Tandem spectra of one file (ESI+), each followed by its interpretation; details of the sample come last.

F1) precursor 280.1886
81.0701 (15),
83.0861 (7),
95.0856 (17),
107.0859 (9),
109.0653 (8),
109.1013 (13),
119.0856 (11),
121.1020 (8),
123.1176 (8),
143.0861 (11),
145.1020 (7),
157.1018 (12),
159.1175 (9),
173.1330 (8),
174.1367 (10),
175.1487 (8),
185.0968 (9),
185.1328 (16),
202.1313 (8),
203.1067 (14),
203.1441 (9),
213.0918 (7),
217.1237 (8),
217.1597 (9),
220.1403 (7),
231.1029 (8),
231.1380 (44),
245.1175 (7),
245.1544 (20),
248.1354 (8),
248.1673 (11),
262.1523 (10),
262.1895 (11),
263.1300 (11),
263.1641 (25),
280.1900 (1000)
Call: The ion is C14H27NNaO3+. This ion alone may not settle the call. Elutes at 551 s.

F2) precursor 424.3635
81.0702 (98) (C6H9+),
85.1014 (175) (C6H13+),
89.0599 (1000),
93.0700 (74) (C7H9+),
95.0492 (75) (C6H7O+),
95.0857 (87) (C7H11+),
105.0701 (75) (C8H9+),
107.0857 (98) (C8H11+),
109.0650 (69) (C7H9O+),
109.1015 (87) (C8H13+),
119.0857 (107) (C9H11+),
121.1013 (86) (C9H13+),
131.0858 (75) (C10H11+),
133.0861 (516),
133.1009 (76) (C10H13+),
143.0859 (75) (C11H11+),
145.1013 (94) (C11H13+),
149.0965 (63) (C10H13O+),
157.1015 (84) (C12H13+),
159.1170 (74) (C12H15+),
161.0964 (63) (C11H13O+),
171.1168 (72) (C13H15+),
177.1124 (98),
186.1131 (79) (C9H16NO3+),
195.1191 (69),
197.1328 (61),
239.1486 (203) (C10H23O6+ (C12H27N lost)),
297.1857 (174),
329.1754 (63),
357.2078 (68),
371.2242 (76),
375.1782 (69),
389.1962 (82),
389.2343 (89),
407.2049 (85),
407.3377 (250) (C22H47O6+ (NH3 lost))
Call: Tentatively Laureth-5, CCCCCCCCCCCCOCCOCCOCCOCCOCCO or a related isomer (C22H46O6, [M+NH4]+). Likely class: Organooxygen compounds. Elutes at 556 s.
Ranked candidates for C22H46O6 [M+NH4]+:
- Laureth-5, CCCCCCCCCCCCOCCOCCOCCOCCOCCO 0.54
- CCCCCCCCCCCCC(O)COCCOCCOCCOCCO 0.03
- something else 0.43

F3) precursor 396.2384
81.0701 (18),
85.0650 (22),
89.0599 (35),
95.0856 (20),
101.0599 (76) (C5H9O2+),
107.0857 (20),
109.1014 (21),
117.0911 (205) (C6H13O2+),
129.0699 (21),
135.1017 (99) (C6H15O3+),
143.0857 (1000) (C11H11+),
145.1014 (18),
155.0857 (91) (C12H11+),
157.1014 (32),
171.1170 (90) (C13H15+),
181.1013 (260) (C14H13+),
189.0912 (594) (C12H13O2+),
199.1119 (348) (C14H15O+ (C7H19NO5 lost)),
209.0975 (20),
217.1227 (54) (C14H17O2+ (C7H17NO4 lost)),
227.1070 (155),
243.1383 (57),
245.1176 (63),
263.1281 (32),
271.1332 (134),
273.1492 (25),
283.1697 (22),
289.1438 (65),
301.1803 (26),
315.1966 (29),
329.1756 (32),
333.2063 (122) (C20H29O4+ (CH5NO2 lost)),
343.1914 (25),
347.1862 (32),
361.2012 (97) (C21H29O5+ (H2O + NH3 lost)),
379.2132 (86) (C21H31O6+ (NH3 lost))
Call: C21H34NO6+; most likely C21H30O6 as [M+NH4]+. No structure assigned. Elutes at 554 s.

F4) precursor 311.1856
81.0701 (13),
83.0493 (12),
93.0700 (14),
95.0856 (18),
97.0649 (13),
107.0856 (17),
109.1012 (16),
111.0441 (45) (C6H7O2+),
119.0857 (14),
121.1013 (14),
123.0805 (11),
125.0597 (16),
133.1013 (12),
137.0963 (10),
145.1012 (13),
149.0963 (15),
153.0548 (85) (C8H9O3+ (C9H18O2 lost)),
163.1118 (17),
181.0497 (47) (C9H9O4+ (C8H18O lost)),
181.1225 (30),
191.1068 (50) (C12H15O2+ (C5H12O3 lost)),
209.1174 (1000) (C12H17O3+ (C5H10O2 lost)),
219.1014 (16),
233.1540 (12),
237.1124 (812) (C13H17O4+ (C4H10O lost)),
255.1229 (165) (C13H19O5+ (C4H8 lost)),
261.1493 (10),
265.1808 (11),
293.1758 (74) (C17H25O4+ (H2O lost)),
293.2110 (13),
311.1867 (58) (C17H27O5+ (precursor))
Call: C17H27O5+; most likely C17H26O5 as [M+H]+. No structure assigned. Elutes at 562 s.

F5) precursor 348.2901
81.0701 (35) (C6H9+),
83.0493 (32) (C5H7O+),
85.1014 (215) (C6H13+),
88.0759 (114) (C4H10NO+),
93.0699 (28) (C7H9+),
95.0856 (39) (C7H11+),
100.0759 (62) (C5H10NO+),
101.0598 (40) (C5H9O2+),
107.0857 (49) (C8H11+),
111.0442 (46) (C6H7O2+),
118.0864 (303) (C5H12NO2+),
119.0859 (28) (C9H11+),
129.0549 (41),
133.1014 (30) (C10H13+),
135.0807 (68) (C9H11O+),
144.1021 (47) (C7H14NO2+),
145.1013 (28) (C11H13+),
147.0655 (30),
149.1328 (31) (C11H17+ (C11H21NO2 lost)),
162.1127 (114),
167.1434 (35) (C11H19O+ (C11H19NO lost)),
171.1169 (77) (C13H15+ (C9H23NO2 lost)),
222.1493 (122) (C13H20NO2+ (C9H18 lost)),
229.1231 (37),
231.1382 (28),
253.1600 (30),
261.2218 (48) (C18H29O+ (C4H9NO lost)),
267.1761 (52),
269.1898 (38),
271.1698 (113),
285.1849 (65),
295.1680 (56),
313.1779 (112),
330.2999 (29),
331.1903 (154),
348.2912 (1000) (C22H38NO2+ (precursor))
Call: Tentative composition C22H38NO2+. Elutes at 556 s.

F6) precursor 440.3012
81.0701 (529) (C6H9+),
91.0542 (290) (C7H7+),
93.0700 (483) (C7H9+),
95.0856 (584) (C7H11+),
105.0700 (584) (C8H9+),
107.0857 (554) (C8H11+),
109.1013 (747) (C8H13+),
119.0857 (649) (C9H11+),
121.1014 (483) (C9H13+),
131.0857 (535) (C10H11+),
133.1014 (539) (C10H13+),
135.1170 (297) (C10H15+),
143.0858 (591) (C11H11+),
145.1013 (692) (C11H13+),
147.0805 (308) (C10H11O+),
147.1169 (377) (C11H15+),
155.0859 (411) (C12H11+),
157.1013 (616) (C12H13+),
159.1171 (555) (C12H15+),
161.0963 (332) (C11H13O+),
169.1010 (575) (C13H13+),
171.1169 (577) (C13H15+),
173.1326 (362) (C13H17+),
183.1169 (677) (C14H15+),
185.1325 (431) (C14H17+),
187.1120 (291) (C13H15O+),
195.1174 (330) (C15H15+),
197.1327 (877) (C15H17+),
211.1484 (515) (C16H19+),
213.1281 (319) (C15H17O+),
225.1282 (422) (C16H17O+),
243.1383 (325),
253.1954 (1000),
271.2058 (318),
281.1903 (957),
299.2005 (950)
Call: C24H42NO6+; most likely C24H38O6 as [M+NH4]+. No structure assigned. Elutes at 542 s.

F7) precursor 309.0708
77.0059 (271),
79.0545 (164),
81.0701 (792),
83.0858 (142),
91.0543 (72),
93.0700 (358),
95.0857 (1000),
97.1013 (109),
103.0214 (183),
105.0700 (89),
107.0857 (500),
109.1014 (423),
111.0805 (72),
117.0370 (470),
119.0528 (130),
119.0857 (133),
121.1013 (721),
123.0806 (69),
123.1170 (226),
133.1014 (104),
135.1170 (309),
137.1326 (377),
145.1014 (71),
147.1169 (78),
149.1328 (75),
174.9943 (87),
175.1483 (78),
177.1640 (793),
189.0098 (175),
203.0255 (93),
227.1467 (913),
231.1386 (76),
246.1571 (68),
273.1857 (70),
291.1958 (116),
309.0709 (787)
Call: Fragments with one fitting formula: 123.0806 C8H11O+, 111.0805 C7H11O+, 107.0857 C8H11+, 105.0700 C8H9+, 97.1013 C7H13+, 95.0857 C7H11+, 93.0700 C7H9+, 91.0543 C7H7+, 83.0858 C6H11+, 81.0701 C6H9+, 79.0545 C6H7+. Elutes at 549 s.

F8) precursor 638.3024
87.0442 (290) (C4H7O2+),
105.0547 (42) (C4H9O3+),
155.0705 (1000) (C8H11O3+),
173.0811 (167) (C8H13O4+),
191.0916 (84) (C8H15O5+),
241.1073 (123) (C12H17O5+),
259.1179 (263) (C12H19O6+),
277.1287 (59) (C12H21O7+),
327.1445 (17),
345.1549 (175) (C16H25O8+),
363.1655 (57) (C16H27O9+),
431.1917 (44) (C20H31O10+),
449.2021 (33)
Call: [M+NH4]+ of C28H44O15, probably CC(O)CC(=O)OC(C)CC(=O)OC(C)CC(=O)OC(C)CC(=O)OC(C)CC(=O)OC(C)CC(=O)OC(C)CC(=O)O. Likely class: Carboxylic acids and derivatives. Elutes at 536 s.
Ranked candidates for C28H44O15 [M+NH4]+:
- CC(O)CC(=O)OC(C)CC(=O)OC(C)CC(=O)OC(C)CC(=O)OC(C)CC(=O)OC(C)CC(=O)OC(C)CC(=O)O 0.75
- something else 0.25

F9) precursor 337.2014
81.0702 (253) (C6H9+),
93.0701 (207) (C7H9+),
95.0856 (171) (C7H11+),
105.0701 (268) (C8H9+),
107.0857 (247) (C8H11+),
109.0650 (185) (C7H9O+),
109.1013 (151) (C8H13+),
119.0857 (266) (C9H11+),
121.1013 (232) (C9H13+),
123.0806 (156) (C8H11O+),
125.0963 (159) (C8H13O+),
131.0857 (264) (C10H11+),
133.1014 (187) (C10H13+),
135.0807 (147) (C9H11O+),
143.0857 (195) (C11H11+ (C8H18O5 lost)),
145.1013 (217) (C11H13+ (C8H16O5 lost)),
147.1170 (152) (C11H15+ (C8H14O5 lost)),
157.1014 (216) (C12H13+ (C7H16O5 lost)),
159.1172 (180) (C12H15+ (C7H14O5 lost)),
161.0965 (144) (C11H13O+ (C8H16O4 lost)),
171.0804 (143) (C12H11O+ (C7H18O4 lost)),
171.1169 (165) (C13H15+ (C6H14O5 lost)),
173.1328 (176) (C13H17+ (C6H12O5 lost)),
185.1328 (231) (C14H17+ (C5H12O5 lost)),
195.1174 (144),
199.1483 (244) (C15H19+ (C4H10O5 lost)),
209.1332 (359) (C16H17+ (C3H12O5 lost)),
213.1278 (362),
227.1434 (1000) (C16H19O+ (C3H10O4 lost)),
231.1384 (148) (C15H19O2+ (C4H10O3 lost)),
245.1541 (278) (C16H21O2+ (C3H8O3 lost)),
255.1384 (829) (C17H19O2+ (C2H10O3 lost)),
273.1489 (286) (C17H21O3+ (C2H8O2 lost)),
287.1648 (494) (C18H23O3+ (CH6O2 lost)),
305.1745 (256) (C18H25O4+ (CH4O lost)),
319.1909 (162) (C19H27O4+ (H2O lost))
Call: C19H29O5+; most likely C19H28O5 as [M+H]+. No structure assigned. Elutes at 559 s.

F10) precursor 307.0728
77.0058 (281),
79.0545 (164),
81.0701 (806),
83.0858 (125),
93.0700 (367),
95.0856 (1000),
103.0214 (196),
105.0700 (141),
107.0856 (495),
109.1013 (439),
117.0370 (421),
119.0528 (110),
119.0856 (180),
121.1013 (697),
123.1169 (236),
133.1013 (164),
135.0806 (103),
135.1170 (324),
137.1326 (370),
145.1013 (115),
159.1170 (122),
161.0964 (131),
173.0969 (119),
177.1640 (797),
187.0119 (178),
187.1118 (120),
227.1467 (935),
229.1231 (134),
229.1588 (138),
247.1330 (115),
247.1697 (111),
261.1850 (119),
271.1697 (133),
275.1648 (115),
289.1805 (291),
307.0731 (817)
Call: Fragments with one fitting formula: 159.1170 C12H15+, 145.1013 C11H13+, 135.0806 C9H11O+, 133.1013 C10H13+, 121.1013 C9H13+, 119.0856 C9H11+, 109.1013 C8H13+, 107.0856 C8H11+, 105.0700 C8H9+, 95.0856 C7H11+, 93.0700 C7H9+, 83.0858 C6H11+, 81.0701 C6H9+, 79.0545 C6H7+. Elutes at 550 s.

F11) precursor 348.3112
81.0702 (34) (C6H9+),
83.0494 (56) (C5H7O+),
85.1014 (302) (C6H13+),
88.0758 (210) (C4H10NO+),
95.0857 (36) (C7H11+),
100.0758 (105) (C5H10NO+),
101.0598 (48) (C5H9O2+),
102.0915 (43) (C5H12NO+),
105.0699 (37) (C8H9+),
107.0856 (47) (C8H11+),
111.0442 (53) (C6H7O2+),
118.0863 (754) (C5H12NO2+),
119.0856 (34) (C9H11+),
129.0547 (44) (C6H9O3+),
135.0806 (75) (C9H11O+),
144.1020 (104) (C7H14NO2+),
149.1327 (34) (C11H17+ (C8H25NO4 lost)),
162.1127 (280) (C7H16NO3+ (C12H26O lost)),
171.1170 (157),
185.1540 (37) (C11H21O2+ (C8H21NO2 lost)),
222.1492 (169),
225.1643 (33),
229.1227 (44),
231.1381 (31),
253.1598 (45),
261.2216 (62),
267.1759 (58),
269.1898 (43),
271.1696 (179),
285.1851 (85),
295.1685 (72),
295.2241 (32),
313.1787 (123),
330.3006 (68) (C19H40NO3+ (H2O lost)),
331.1904 (193),
348.3106 (1000) (C19H42NO4+ (precursor))
Call: C19H42NO4+; most likely C19H41NO4 as [M+H]+. No structure assigned. Elutes at 555 s.
Ranked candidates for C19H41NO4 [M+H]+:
- 1-[bis(2-hydroxyethyl)amino]-3-dodecoxypropan-2-ol, CCCCCCCCCCCCOCC(O)CN(CCO)CCO 0.26
- something else 0.74

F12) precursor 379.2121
81.0701 (203) (C6H9+),
83.0494 (141) (C5H7O+),
93.0700 (210) (C7H9+),
95.0856 (241) (C7H11+),
105.0700 (165) (C8H9+),
107.0856 (254) (C8H11+),
109.0651 (191) (C7H9O+),
109.1013 (188) (C8H13+),
117.0912 (610) (C6H13O2+),
119.0857 (190) (C9H11+),
121.1013 (196) (C9H13+),
123.0805 (136) (C8H11O+),
133.1014 (214) (C10H13+),
135.0806 (165) (C9H11O+),
143.0858 (1000) (C11H11+),
145.1015 (184) (C11H13+),
147.1171 (169) (C11H15+),
149.0964 (151) (C10H13O+),
157.1015 (177) (C12H13+),
159.1170 (154) (C12H15+),
165.0915 (180) (C10H13O2+),
171.1170 (326) (C13H15+),
199.1118 (202) (C14H15O+ (C7H16O5 lost)),
203.1434 (151) (C14H19O+ (C7H12O5 lost)),
215.1075 (198) (C14H15O2+ (C7H16O4 lost)),
217.1226 (159) (C14H17O2+ (C7H14O4 lost)),
221.1540 (967) (C14H21O2+ (C7H10O4 lost)),
227.1071 (496),
252.1723 (559) (C15H24O3+•),
283.1695 (148) (C19H23O2+ (C2H8O4 lost)),
301.1801 (157) (C19H25O3+ (C2H6O3 lost)),
329.1752 (177) (C20H25O4+ (CH6O2 lost)),
343.1909 (145) (C21H27O4+ (2 H2O lost)),
347.1863 (145) (C20H27O5+ (CH4O lost)),
361.2009 (237) (C21H29O5+ (H2O lost)),
379.2127 (208) (C21H31O6+ (precursor))
Call: The ion is C21H31O6+. Likely class: Prenol lipids. A better scan would help confirm this. Elutes at 542 s.

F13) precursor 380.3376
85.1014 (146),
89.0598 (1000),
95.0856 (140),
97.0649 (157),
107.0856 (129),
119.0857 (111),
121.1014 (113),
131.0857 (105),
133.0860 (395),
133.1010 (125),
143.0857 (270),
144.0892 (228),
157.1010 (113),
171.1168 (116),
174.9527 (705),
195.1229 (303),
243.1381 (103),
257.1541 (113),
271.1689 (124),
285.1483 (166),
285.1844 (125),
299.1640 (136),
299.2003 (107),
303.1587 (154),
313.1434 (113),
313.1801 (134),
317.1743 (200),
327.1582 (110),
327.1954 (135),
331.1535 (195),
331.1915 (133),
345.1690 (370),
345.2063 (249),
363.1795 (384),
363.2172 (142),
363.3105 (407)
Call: [M+NH4]+ of C20H42O5; probably 3,6,9,12-Tetraoxatetracosan-1-ol, CCCCCCCCCCCCOCCOCCOCCOCCO or a near isomer. Elutes at 539 s.

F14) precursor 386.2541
81.0701 (14),
87.0442 (385) (C4H7O2+),
89.0599 (28),
93.0700 (12),
95.0857 (18),
105.0701 (12),
107.0855 (17),
109.0649 (10),
109.1013 (31),
119.0857 (12),
121.0649 (344) (C8H9O+),
121.1012 (14),
133.0861 (38),
133.1013 (11),
135.0807 (12),
145.1015 (11),
161.0963 (17),
163.0756 (126) (C10H11O2+),
177.0929 (11),
177.1276 (552) (C12H17O+ (piece *Cc1cc(C)c(O)c(C(C)(C)C)c1)),
207.1019 (1000) (C12H15O3+ (C8H21NO3 lost)),
219.1381 (36),
245.1539 (11),
263.1646 (206),
273.1485 (11),
291.1597 (13),
301.1806 (11),
313.1650 (156) (C16H25O6+ (piece *c1cc(CCC(=O)OCCOCCOCCO)cc(C)c1O)),
319.1543 (14),
319.1911 (14),
323.1856 (11),
333.2057 (13),
337.1646 (20),
337.2021 (11),
351.1794 (19),
351.2175 (14)
Call: [M+NH4]+ of C20H32O6, probably Cc1cc(CCC(=O)OCCOCCOCCO)cc(C(C)(C)C)c1O. Likely class: Benzene and substituted derivatives. Elutes at 535 s.
Ranked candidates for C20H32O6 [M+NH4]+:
- Cc1cc(CCC(=O)OCCOCCOCCO)cc(C(C)(C)C)c1O 0.79
- something else 0.21

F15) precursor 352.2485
93.0700 (76) (C7H9+),
95.0856 (92) (C7H11+),
105.0700 (111) (C8H9+),
107.0856 (91) (C8H11+),
109.1013 (86) (C8H13+),
119.0856 (151) (C9H11+),
121.1012 (66) (C9H13+),
123.0806 (70) (C8H11O+),
131.0857 (143) (C10H11+),
133.1013 (101) (C10H13+),
143.0856 (70) (C11H11+),
145.1013 (119) (C11H13+),
147.1169 (95) (C11H15+),
157.1012 (79) (C12H13+ (C8H21NO4 lost)),
159.1171 (113) (C12H15+ (C8H19NO4 lost)),
171.1168 (90) (C13H15+ (C7H19NO4 lost)),
177.0912 (85) (C11H13O2+ (C9H21NO2 lost)),
185.1324 (102) (C14H17+ (C6H17NO4 lost)),
199.1483 (93),
201.1639 (987) (C15H21+ (C5H13NO4 lost)),
211.1483 (126),
229.1590 (1000),
239.1435 (67) (C17H19O+ (C3H15NO3 lost)),
247.1696 (196) (C16H23O2+ (C4H11NO2 lost)),
257.1539 (438) (C17H21O2+ (C3H13NO2 lost)),
271.1698 (78) (C18H23O2+ (C2H11NO2 lost)),
271.2055 (245) (C19H27O+ (CH7NO3 lost)),
275.1646 (163) (C17H23O3+ (C3H11NO lost)),
285.1492 (90),
289.1796 (146) (C18H25O3+ (C2H9NO lost)),
299.2005 (627) (C20H27O2+ (2 H2O + NH3 lost)),
303.1589 (132),
317.1744 (163),
317.2110 (746) (C20H29O3+ (H2O + NH3 lost)),
335.1843 (192),
335.2216 (327) (C20H31O4+ (NH3 lost))
Call: C20H34NO4+; most likely C20H30O4 as [M+NH4]+. No structure assigned. Elutes at 543 s.

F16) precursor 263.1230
77.0059 (289) (C2H5OS+ (C11H19Cl lost)),
79.0545 (144) (C6H7+ (C7H17ClOS lost)),
81.0701 (736) (C6H9+ (C7H15ClOS lost)),
83.0857 (128) (C6H11+ (C7H13ClOS lost)),
93.0700 (347) (C7H9+ (C6H15ClOS lost)),
95.0856 (914) (C7H11+ (C6H13ClOS lost)),
103.0213 (197) (C4H7OS+ (C9H17Cl lost)),
105.0700 (109) (C8H9+ (C5H15ClOS lost)),
107.0856 (494) (C8H11+ (C5H13ClOS lost)),
109.1013 (351) (C8H13+ (C5H11ClOS lost)),
117.0370 (353) (C5H9OS+ (C8H15Cl lost)),
119.0528 (148) (C5H11OS+ (C8H13Cl lost)),
119.0857 (153) (C9H11+ (C4H13ClOS lost)),
121.1013 (653) (C9H13+ (C4H11ClOS lost)),
123.1170 (165) (C9H15+ (C4H9ClOS lost)),
129.0467 (107) (C7H10Cl+ (C6H14OS lost)),
133.1014 (114) (C10H13+ (C3H11ClOS lost)),
135.1170 (311) (C10H15+ (C3H9ClOS lost)),
137.1327 (322) (C10H17+ (C3H7ClOS lost)),
143.0623 (209) (C8H12Cl+ (C5H12OS lost)),
143.0857 (136),
157.0781 (131) (C9H14Cl+ (C4H10OS lost)),
157.1013 (179),
161.0963 (91),
171.0809 (102),
175.1482 (98) (C13H19+ (H5ClOS lost)),
177.1640 (770) (C13H21+ (H3ClOS lost)),
185.0964 (213),
203.1069 (142),
203.1433 (135),
213.0912 (141),
217.1587 (109),
227.1466 (677) (C13H23OS+ (HCl lost)),
231.1021 (128),
245.1537 (221),
263.1229 (1000) (C13H24ClOS+ (precursor))
Call: Tentative composition C13H24ClOS+. Elutes at 533 s.

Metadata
Source given for the study: environmental samples
Mass spectrometer: Q Exactive
Study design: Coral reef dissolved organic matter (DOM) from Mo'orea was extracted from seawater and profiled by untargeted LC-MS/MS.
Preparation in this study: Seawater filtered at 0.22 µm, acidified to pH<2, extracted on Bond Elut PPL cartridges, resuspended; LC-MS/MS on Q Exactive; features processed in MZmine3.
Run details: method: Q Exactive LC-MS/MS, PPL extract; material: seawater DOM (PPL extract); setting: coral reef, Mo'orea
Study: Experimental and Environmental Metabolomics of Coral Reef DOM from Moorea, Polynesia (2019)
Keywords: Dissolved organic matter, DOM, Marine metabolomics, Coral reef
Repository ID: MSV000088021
